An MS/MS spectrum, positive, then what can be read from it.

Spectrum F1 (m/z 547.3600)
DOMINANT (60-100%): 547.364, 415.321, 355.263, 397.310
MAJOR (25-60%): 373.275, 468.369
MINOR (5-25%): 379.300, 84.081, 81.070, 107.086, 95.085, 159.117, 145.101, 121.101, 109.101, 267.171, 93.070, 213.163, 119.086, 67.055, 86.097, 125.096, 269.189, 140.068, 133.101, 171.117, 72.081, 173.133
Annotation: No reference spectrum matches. No confident formula. Neutral losses: C5H8O4 to 415.321. By mass alone: 173.133 C13H17+, 171.117 C13H15+, 159.117 C12H15+, 145.101 C11H13+, 133.101 C10H13+, 119.086 C9H11+, 109.101 C8H13+, 107.086 C8H11+, 95.085 C7H11+, 93.070 C7H9+, 86.097 C5H12N+, 84.081 C5H10N+, 81.070 C6H9+, 72.081 C4H10N+, 67.055 C5H7+. It comes off at 3.7 min.

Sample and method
Species: Mus musculus
Acquired on: Q Exactive
Preparation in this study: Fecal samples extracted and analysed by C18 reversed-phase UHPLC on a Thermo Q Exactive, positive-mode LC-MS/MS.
Method: C18 RP UHPLC, Q Exactive, positive mode
Time: before sleep disruption
Latitude and longitude as deposited: 42.06 N, 87.67 W
Treatment: sleep disruption
Material: feces
Medium: regular chow diet
Strain: C57BL/6N
Study: ONR MouseStudy
